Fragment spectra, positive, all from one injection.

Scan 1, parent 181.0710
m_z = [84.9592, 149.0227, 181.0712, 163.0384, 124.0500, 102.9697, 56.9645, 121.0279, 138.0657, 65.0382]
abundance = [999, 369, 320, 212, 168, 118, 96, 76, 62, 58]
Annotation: Tentative composition C7H9N4O2+. A better scan would help confirm this. Some main peaks are unassigned, so the spectrum may be mixed. RT = 726 s

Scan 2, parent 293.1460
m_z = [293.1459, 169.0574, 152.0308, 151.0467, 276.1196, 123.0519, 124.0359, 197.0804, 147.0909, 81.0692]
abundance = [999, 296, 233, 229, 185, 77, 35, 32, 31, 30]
ann = ["precursor", "C5H10N2NaO3+", "C5H7NNaO3+", "C5H8N2NaO2+", "C13H19NNaO4+ (NH3 lost)", "C4H8N2NaO+", "C4H7NNaO2+", "C10H13O4+ (C3H9N2Na lost)", "C9H11N2+", "C6H9+"]
Annotation: A weak lead: FA 8:1 amide of glutamine, C13H22N2O4, [M+Na]+. RT = 726 s

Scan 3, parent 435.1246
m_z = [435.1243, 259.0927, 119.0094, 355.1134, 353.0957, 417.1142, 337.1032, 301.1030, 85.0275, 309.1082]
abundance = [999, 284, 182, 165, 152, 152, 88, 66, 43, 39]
ann = ["precursor", "C13H16NaO4+", "C5H4NaO2+", "C18H20NaO6+ (CH4O4 lost)", "", "", "", "C15H18NaO5+", "C4H5O2+", "C17H18NaO4+"]
Annotation: C19H24NaO10+; most likely C19H24O10 as [M+Na]+. No structure assigned. RT = 727 s

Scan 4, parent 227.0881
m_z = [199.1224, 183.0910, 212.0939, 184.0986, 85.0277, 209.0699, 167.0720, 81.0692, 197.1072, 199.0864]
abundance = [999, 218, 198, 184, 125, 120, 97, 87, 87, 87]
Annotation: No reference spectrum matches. Formula: undetermined. Low-mass fragments fit 85.0277 C4H5O2+, 81.0692 C6H9+. RT = 728 s

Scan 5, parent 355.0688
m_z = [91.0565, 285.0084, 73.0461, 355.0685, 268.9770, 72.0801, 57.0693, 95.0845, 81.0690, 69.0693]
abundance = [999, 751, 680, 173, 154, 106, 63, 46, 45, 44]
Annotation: Likely siloxane background ion. RT = 728 s

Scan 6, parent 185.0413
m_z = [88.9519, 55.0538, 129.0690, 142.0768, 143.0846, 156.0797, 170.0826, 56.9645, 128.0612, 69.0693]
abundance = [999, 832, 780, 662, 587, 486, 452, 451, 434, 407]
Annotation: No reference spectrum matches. Formula: undetermined. Low-mass fragments fit 55.0538 C4H7+. RT = 728 s

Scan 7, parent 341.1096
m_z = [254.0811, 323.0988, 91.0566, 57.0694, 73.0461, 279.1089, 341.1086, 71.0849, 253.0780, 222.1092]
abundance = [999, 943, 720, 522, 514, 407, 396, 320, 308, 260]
ann = ["", "C16H16N2NaO4+ (H2O lost)", "", "C4H9+", "", "C15H16N2NaO2+ (CH2O3 lost)", "precursor", "C5H11+", "C9H14N2NaO5+ (C7H4 lost)", ""]
Annotation: Composition C16H18N2NaO5+; not identified further. Another ion of the same compound would help confirm this. RT = 728 s

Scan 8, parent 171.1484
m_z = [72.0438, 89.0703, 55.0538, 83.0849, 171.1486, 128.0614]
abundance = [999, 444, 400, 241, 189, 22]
ann = ["C3H6NO+ (C6H13N lost)", "C3H9N2O+ (C6H10 lost)", "C4H7+", "C6H11+ (C3H8N2O lost)", "precursor", ""]
Annotation: Tentatively 3-Cyclohexyl-1,1-dimethylurea, CN(C)C(=O)NC1CCCCC1 (C9H18N2O, [M+H]+). RT = 729 s.
Candidates for C9H18N2O [M+H]+, with the chance of each: 3-Cyclohexyl-1,1-dimethylurea, CN(C)C(=O)NC1CCCCC1: 0.52; something else: 0.48

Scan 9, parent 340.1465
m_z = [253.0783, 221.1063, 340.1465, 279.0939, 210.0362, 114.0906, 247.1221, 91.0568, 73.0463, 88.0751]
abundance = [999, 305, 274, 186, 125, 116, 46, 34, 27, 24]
ann = ["C15H13N2S+ (C4H9NO lost)", "C15H13N2+", "precursor", "C17H15N2S+ (C2H7NO lost)", "C13H8NS+", "C6H12NO+", "C17H15N2+ (C2H7NOS lost)", "", "", ""]
Annotation: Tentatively Quetiapine Hydroxy Impurity, OCCN1CCN(C2=Nc3ccccc3Sc3ccccc32)CC1 (C19H21N3OS, [M+H]+). Class: Benzothiazepines. RT = 730 s.
Candidates for C19H21N3OS [M+H]+, with the chance of each: Quetiapine Hydroxy Impurity, OCCN1CCN(C2=Nc3ccccc3Sc3ccccc32)CC1: 0.70; [CH2-][S+]1C2=C(C=C=C2)C(N2CCN(CCO)CC2)=Nc2ccccc21 (in silico): 0.03; something else: 0.27

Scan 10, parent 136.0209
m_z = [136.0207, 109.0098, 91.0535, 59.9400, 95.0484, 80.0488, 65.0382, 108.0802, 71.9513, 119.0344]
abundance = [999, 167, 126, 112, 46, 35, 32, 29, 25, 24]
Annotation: Tentative composition C7H6NS+. Possibly formed in the source. RT = 731 s

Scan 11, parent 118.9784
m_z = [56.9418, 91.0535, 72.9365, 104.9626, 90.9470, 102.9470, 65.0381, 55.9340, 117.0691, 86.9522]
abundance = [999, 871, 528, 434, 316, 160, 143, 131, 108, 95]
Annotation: Likely iron adduct ion: FeC2H7O2+. RT = 731 s

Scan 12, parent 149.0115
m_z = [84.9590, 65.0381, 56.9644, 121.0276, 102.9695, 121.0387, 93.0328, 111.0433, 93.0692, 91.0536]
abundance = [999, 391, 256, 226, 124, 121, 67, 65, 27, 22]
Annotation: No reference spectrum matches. Formula: undetermined. Mass differences fit C2H6O to 102.9695. RT = 732 s

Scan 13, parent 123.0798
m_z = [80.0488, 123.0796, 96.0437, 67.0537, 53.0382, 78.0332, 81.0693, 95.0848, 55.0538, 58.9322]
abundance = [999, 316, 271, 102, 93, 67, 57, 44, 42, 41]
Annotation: Composition C8H11O+; not identified further. A better scan would help confirm this. RT = 732 s

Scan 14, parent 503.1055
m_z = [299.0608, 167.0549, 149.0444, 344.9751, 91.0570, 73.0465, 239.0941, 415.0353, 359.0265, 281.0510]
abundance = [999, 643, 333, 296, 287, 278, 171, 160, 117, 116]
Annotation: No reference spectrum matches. Formula: undetermined. Low-mass fragments fit 167.0549 C6H7N4O2+, 149.0444 C6H5N4O+. RT = 732 s

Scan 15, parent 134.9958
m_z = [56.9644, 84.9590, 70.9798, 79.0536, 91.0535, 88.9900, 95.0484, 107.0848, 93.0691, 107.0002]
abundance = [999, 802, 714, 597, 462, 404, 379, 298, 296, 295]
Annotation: Likely calcium adduct ion: CaC2H7O4+. RT = 732 s

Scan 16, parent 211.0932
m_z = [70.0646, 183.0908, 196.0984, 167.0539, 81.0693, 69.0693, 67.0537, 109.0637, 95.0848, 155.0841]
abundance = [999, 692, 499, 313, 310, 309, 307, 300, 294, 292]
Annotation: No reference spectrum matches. Formula: undetermined. Low-mass fragments fit 95.0848 C7H11+, 81.0693 C6H9+, 70.0646 C4H8N+, 69.0693 C5H9+, 67.0537 C5H7+. RT = 732 s

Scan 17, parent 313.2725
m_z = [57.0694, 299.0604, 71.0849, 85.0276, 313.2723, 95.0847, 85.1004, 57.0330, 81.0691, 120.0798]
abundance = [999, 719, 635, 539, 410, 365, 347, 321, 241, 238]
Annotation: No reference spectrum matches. Formula: undetermined. Low-mass fragments fit 95.0847 C7H11+, 85.1004 C6H13+, 85.0276 C4H5O2+, 81.0691 C6H9+, 71.0849 C5H11+, 57.0694 C4H9+, 57.0330 C3H5O+. RT = 732 s

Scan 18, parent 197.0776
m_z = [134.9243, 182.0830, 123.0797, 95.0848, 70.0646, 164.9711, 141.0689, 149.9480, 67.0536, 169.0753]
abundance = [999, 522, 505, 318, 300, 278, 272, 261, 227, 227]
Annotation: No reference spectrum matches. Formula: undetermined. Low-mass fragments fit 95.0848 C7H11+, 67.0536 C5H7+. RT = 733 s

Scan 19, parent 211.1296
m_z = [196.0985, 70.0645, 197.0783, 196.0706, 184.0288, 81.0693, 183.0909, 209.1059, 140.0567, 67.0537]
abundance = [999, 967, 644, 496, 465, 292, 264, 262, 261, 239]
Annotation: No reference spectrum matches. Formula: undetermined. RT = 733 s

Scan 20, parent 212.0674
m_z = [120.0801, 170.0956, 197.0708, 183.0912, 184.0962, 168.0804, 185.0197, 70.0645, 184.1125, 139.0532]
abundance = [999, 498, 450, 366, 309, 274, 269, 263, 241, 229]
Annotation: Composition C11H11NNaO2+; not identified further. Another ion of the same compound would help confirm this. RT = 734 s

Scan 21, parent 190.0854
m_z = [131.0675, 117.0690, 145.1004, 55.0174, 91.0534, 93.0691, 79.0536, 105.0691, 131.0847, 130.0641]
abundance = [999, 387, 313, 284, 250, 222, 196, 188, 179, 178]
ann = ["", "C9H9+ (C2H3NO2 lost)", "", "C3H3O+", "C7H7+ (C4H5NO2 lost)", "C7H9+ (C4H3NO2 lost)", "C6H7+", "C8H9+ (C3H3NO2 lost)", "C10H11+ (CHNO2 lost)", "C9H8N+ (C2H4O2 lost)"]
Annotation: Composition C11H12NO2+; not identified further. RT = 735 s

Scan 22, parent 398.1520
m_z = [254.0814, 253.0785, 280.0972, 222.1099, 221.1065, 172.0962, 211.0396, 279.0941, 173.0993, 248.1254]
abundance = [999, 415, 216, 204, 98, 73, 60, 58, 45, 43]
ann = ["C18H10N2+•", "C15H13N2S+", "", "", "", "C8H14NO3+", "", "", "", "C14H18NO3+"]
Annotation: Tentatively O=C(O)COCCN1CCN(C2=Nc3ccccc3Sc3ccccc32)CC1 (C21H23N3O3S, [M+H]+). Class: Benzothiazepines. RT = 735 s.
Candidates for C21H23N3O3S [M+H]+, with the chance of each: O=C(O)COCCN1CCN(C2=Nc3ccccc3Sc3ccccc32)CC1: 0.70; something else: 0.30

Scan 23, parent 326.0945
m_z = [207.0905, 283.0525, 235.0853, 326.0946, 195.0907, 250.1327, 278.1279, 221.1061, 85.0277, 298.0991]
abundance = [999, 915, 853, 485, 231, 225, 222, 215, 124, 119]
ann = ["C14H11N2+", "C15H11N2O2S+ (C2H5N lost)", "C15H11N2O+ (C2H5NOS lost)", "precursor", "C13H11N2+", "C16H16N3+ (CO2S lost)", "", "C15H13N2+", "C4H5O2+", "C16H16N3OS+ (CO lost)"]
Annotation: Tentative composition C17H16N3O2S+. RT = 735 s

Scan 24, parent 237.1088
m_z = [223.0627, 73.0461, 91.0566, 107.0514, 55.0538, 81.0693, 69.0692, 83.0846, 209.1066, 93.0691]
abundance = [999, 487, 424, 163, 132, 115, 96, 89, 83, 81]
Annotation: Likely siloxane background ion. RT = 735 s

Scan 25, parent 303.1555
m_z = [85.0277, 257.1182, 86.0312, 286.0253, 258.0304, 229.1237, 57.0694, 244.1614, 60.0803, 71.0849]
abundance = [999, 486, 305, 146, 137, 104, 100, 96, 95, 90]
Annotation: Composition C16H24NaO4+; not identified further. A better scan would help confirm this. RT = 735 s

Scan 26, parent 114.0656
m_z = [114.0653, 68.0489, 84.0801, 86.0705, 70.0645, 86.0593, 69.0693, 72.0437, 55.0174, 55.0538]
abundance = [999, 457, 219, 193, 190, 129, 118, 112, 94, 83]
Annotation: C4H8N3O+; most likely C4H7N3O as [M+H]+. No structure assigned. RT = 736 s

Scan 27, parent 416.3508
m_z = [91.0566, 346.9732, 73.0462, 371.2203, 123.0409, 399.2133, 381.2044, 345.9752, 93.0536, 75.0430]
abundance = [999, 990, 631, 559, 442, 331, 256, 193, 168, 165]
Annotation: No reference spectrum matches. Formula: undetermined. Low-mass fragments fit 93.0536 C3H9O3+, 75.0430 C3H7O2+. RT = 736 s

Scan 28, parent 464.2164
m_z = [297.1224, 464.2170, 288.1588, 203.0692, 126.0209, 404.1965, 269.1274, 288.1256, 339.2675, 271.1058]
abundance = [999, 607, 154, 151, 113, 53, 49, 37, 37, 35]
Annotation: C26H30N3O5+; most likely C26H29N3O5 as [M+H]+. No structure assigned. RT = 736 s

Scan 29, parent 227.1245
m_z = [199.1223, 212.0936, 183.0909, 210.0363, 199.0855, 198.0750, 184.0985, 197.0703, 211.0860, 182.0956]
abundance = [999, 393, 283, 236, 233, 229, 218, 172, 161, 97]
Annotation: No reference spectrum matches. Formula: undetermined. RT = 736 s

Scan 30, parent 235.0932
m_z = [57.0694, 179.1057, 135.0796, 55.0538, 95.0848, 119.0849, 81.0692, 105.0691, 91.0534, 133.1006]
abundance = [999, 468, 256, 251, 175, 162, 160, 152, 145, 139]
ann = ["C4H9+", "", "C9H11O+", "C4H7+", "C7H11+", "C9H11+", "C6H9+", "C8H9+", "C7H7+", "C10H13+"]
Annotation: Tentative composition C11H16NaO4+. RT = 736 s

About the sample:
Organism or sample type: Homo sapiens
Mass spectrometer: Orbitrap Fusion Lumos
Extract: cold ethanol protein precipitation
Method: C18 HSS T3, positive mode
Material: plasma (NIST RM 8231 suite)
Group: suite 2 material C
Data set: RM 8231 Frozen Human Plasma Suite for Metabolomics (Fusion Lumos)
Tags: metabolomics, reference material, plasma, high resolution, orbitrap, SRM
